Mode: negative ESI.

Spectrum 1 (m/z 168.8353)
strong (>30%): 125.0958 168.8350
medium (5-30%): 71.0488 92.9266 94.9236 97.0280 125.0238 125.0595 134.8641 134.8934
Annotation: Likely inorganic or metal-containing ion. This scan alone may not settle the call. The spectrum may be mixed. Eluted at 0.8 min. Energy setting: 21.5.

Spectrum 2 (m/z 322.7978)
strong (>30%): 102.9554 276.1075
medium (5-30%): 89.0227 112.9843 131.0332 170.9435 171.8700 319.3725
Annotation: Likely inorganic or metal-containing ion. Eluted at 0.8 min. Energy setting: 21.5.

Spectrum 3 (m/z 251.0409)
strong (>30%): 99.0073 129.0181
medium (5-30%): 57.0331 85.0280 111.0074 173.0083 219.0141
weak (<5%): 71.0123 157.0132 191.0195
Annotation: Ion formula C8H11O9-; adduct and structure open. Eluted at 0.8 min. Energy setting: 21.5.

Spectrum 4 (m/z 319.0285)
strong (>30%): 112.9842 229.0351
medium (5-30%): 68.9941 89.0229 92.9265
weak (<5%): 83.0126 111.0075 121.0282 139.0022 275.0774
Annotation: Ion formula C9H12NaO11-; adduct and structure open. Another ion of the same compound would help confirm this. Eluted at 0.8 min. Energy setting: 21.5.

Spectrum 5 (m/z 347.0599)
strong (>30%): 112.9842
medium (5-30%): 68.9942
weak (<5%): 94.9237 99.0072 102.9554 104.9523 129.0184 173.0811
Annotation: Ion formula probably C11H14F3O9-. Another ion of the same compound would help confirm this. Eluted at 0.9 min. Energy setting: 21.5.

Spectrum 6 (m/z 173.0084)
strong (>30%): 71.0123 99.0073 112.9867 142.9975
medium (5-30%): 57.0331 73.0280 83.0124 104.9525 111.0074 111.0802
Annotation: Precursor loses CH2O to 142.9975, C2H4O2 to 112.9867, C2H2O3 to 99.0073. No formula scored well. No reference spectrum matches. Eluted at 0.9 min. Energy setting: 21.5.

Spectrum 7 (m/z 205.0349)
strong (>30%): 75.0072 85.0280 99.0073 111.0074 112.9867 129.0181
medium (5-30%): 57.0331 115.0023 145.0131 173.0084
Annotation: Ion formula probably C7H9O7-. Another ion of the same compound would help confirm this. Eluted at 0.9 min. Energy setting: 21.5.

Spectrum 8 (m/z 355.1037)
strong (>30%): 175.0391 [C10H7O3-]
medium (5-30%): 102.9554 147.0440 193.0499 [C10H9O4-] 217.0502 [C12H9O4-] 235.0610 [C12H11O5-] 295.0827 [C14H15O7- (loss of C2H4O2)] 355.1038 [C16H19O9- (precursor)]
weak (<5%): 191.0708 265.0719
Annotation: Tentatively Feruloyl Hexoside, COc1cc(C=CC(=O)OC2OC(CO)C(O)C(O)C2O)ccc1O or a related isomer (C16H20O9, [M-H]-). Eluted at 0.9 min. Energy setting: 21.5.

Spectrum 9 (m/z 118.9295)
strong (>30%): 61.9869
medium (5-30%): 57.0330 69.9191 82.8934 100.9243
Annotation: Likely inorganic or metal-containing ion. Eluted at 0.9 min. Energy setting: 21.5.

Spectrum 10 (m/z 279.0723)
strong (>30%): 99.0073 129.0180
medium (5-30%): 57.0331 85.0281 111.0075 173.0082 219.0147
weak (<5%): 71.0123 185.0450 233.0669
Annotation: Ion formula C10H15O9-; adduct and structure open. Eluted at 0.9 min. Energy setting: 21.5.

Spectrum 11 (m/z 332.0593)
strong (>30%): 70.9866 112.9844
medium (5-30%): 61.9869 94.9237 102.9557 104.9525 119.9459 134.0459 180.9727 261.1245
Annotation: Likely inorganic or metal-containing ion. Eluted at 0.9 min. Energy setting: 21.5.

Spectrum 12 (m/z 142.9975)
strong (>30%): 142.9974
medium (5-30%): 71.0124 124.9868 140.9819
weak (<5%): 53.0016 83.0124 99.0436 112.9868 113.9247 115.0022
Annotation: Precursor loses H2O to 124.9868, CO to 115.0022, CH2O to 112.9868. No formula scored well. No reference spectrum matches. Eluted at 0.9 min. Energy setting: 21.5.

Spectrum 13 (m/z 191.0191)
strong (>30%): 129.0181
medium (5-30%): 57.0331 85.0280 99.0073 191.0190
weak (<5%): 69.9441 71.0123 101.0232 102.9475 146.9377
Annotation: Ion formula probably C6H7O7-. Another ion of the same compound would help confirm this. Eluted at 0.9 min. Energy setting: 21.5.

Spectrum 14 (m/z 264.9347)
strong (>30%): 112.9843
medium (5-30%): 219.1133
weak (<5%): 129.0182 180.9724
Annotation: Probably not a sample metabolite as such: salt cluster ion, C4H4O8Na2K-. Eluted at 0.9 min. Energy setting: 21.5.

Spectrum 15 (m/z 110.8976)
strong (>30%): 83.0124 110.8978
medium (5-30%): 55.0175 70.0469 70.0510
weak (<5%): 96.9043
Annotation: Likely inorganic or metal-containing ion. This scan alone may not settle the call. Eluted at 0.9 min. Energy setting: 21.5.

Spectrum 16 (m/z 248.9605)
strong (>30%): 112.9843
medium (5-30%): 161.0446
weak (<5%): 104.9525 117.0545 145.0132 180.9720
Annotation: Likely inorganic or metal-containing ion. Eluted at 0.9 min. Energy setting: 21.5.

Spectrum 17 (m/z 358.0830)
strong (>30%): 134.0460 [C4H8NO4-]
medium (5-30%): 312.1246
weak (<5%): 312.0791 340.1195
Annotation: Likely formula C11H15N5O4S ([M+HCOO]-, ion C12H16N5O6S-). Eluted at 0.9 min. Energy setting: 21.5.
Possible structures for C11H15N5O4S [M+HCOO]- (probability): 5'-Deoxy-5'-(methylsulfinyl)adenosine, C[S+]([O-])CC1OC(n2cnc3c(N)ncnc32)C(O)C1O: 0.12; CSOCC1OC(n2cnc3c(N)ncnc32)C(O)C1O: 0.04; other: 0.84

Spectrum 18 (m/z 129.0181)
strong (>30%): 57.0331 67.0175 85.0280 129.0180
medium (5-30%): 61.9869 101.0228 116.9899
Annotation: Precursor loses CO2 to 85.0280. No formula scored well. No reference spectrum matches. The spectrum may be mixed. Eluted at 0.9 min. Energy setting: 21.5.

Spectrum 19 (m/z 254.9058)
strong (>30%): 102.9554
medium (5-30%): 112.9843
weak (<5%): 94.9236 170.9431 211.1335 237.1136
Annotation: Likely inorganic or metal-containing ion. Eluted at 0.9 min. Energy setting: 21.5.

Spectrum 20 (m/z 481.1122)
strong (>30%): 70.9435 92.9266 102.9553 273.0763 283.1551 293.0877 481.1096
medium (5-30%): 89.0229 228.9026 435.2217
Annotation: Ion formula probably C19H26ClO12-. This scan alone may not settle the call. Eluted at 0.9 min. Energy setting: 21.5.

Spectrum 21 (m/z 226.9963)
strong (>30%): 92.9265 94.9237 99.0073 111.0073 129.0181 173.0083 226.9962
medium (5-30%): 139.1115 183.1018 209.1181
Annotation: Ion formula probably C6H8ClO7-. Another ion of the same compound would help confirm this. Eluted at 0.9 min. Energy setting: 21.5.

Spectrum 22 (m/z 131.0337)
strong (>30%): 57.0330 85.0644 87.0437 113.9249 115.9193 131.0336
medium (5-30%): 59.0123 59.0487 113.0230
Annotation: Precursor loses CO2 to 87.0437, C2H2O3 to 57.0330. No formula scored well. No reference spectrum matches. The spectrum may be mixed. Eluted at 0.9 min. Energy setting: 21.5.

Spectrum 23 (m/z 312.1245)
strong (>30%): 312.1242 [C18H18NO4- (precursor)]
medium (5-30%): 92.9266 134.0460 [C4H8NO4-] 297.1008 [C17H15NO4-•]
weak (<5%): 94.9236 102.9555 135.0436 148.0521 178.0502 [C9H8NO3-] 248.0935 [C13H14NO4- (loss of C5H4)]
Annotation: [M-H]- of C18H19NO4; probably feruloyltyramine, COc1cc(C=CC(=O)NCCc2ccc(O)cc2)ccc1O or a near isomer. Eluted at 0.9 min. Energy setting: 21.5.
Possible structures for C18H19NO4 [M-H]- (probability): feruloyltyramine, COc1cc(C=CC(=O)NCCc2ccc(O)cc2)ccc1O: 0.49; COc1ccc(C=CC(=O)NCCc2ccc(O)cc2)cc1O: 0.05; N-Caffeoyl O-methyltyramine, COc1ccc(CCNC(=O)C=Cc2ccc(O)c(O)c2)cc1: 0.04; other: 0.42

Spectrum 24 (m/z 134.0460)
strong (>30%): 134.0460 [C4H8NO4- (precursor)]
medium (5-30%): 107.0349 [C3H7O4- (loss of HCN)]
weak (<5%): 92.0241 116.9196
Annotation: Ion formula probably C4H8NO4-. This scan alone may not settle the call. Eluted at 0.9 min. Energy setting: 21.5.

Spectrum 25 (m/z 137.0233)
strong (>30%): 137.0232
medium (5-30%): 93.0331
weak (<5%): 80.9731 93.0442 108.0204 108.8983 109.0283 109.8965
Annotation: Precursor loses CO to 109.0283, CO2 to 93.0331. No formula scored well. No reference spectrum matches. Eluted at 0.9 min. Energy setting: 21.5.

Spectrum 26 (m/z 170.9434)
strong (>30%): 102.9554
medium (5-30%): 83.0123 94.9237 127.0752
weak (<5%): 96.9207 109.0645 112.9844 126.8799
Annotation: Likely inorganic or metal-containing ion. Eluted at 0.9 min. Energy setting: 21.5.

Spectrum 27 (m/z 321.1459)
strong (>30%): 275.1039 [C14H15N2O4- (loss of C2H6O)] 321.1443 [C16H21N2O5- (precursor)]
medium (5-30%): 92.9280 94.9252 135.0440 232.0976 [C13H14NO3- (loss of C3H7NO2)]
weak (<5%): 102.9569
Annotation: Ion formula probably C16H21N2O5-. Eluted at 0.9 min. Energy setting: 21.5.

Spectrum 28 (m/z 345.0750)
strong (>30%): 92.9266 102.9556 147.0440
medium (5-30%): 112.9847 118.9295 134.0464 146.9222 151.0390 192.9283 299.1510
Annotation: Likely inorganic or metal-containing ion. Eluted at 0.9 min. Energy setting: 21.5.

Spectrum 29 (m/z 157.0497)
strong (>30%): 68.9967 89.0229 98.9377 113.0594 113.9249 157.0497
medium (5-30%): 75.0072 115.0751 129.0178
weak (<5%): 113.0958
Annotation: Likely inorganic or metal-containing ion. This scan alone may not settle the call. Eluted at 1.0 min. Energy setting: 21.5.

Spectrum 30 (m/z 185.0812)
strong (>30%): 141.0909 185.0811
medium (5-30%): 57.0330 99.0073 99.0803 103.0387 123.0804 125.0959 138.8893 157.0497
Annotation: Likely formula C9H14O4 ([M-H]-, ion C9H13O4-). Eluted at 1.0 min. Energy setting: 21.5.

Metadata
Organism: Solanum lycopersicum
Mass spectrometer: Thermo Q Exactive Plus Orbitrap
Study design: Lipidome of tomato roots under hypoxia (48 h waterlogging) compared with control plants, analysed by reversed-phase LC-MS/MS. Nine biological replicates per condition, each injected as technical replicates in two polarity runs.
Sample metadata: material: roots; strain: Moneymaker; treatment: hypoxia (48 h waterlogging); extract: isopropanol/chloroform/methanol lipid extraction; method: C30 reversed phase, negative mode
Title: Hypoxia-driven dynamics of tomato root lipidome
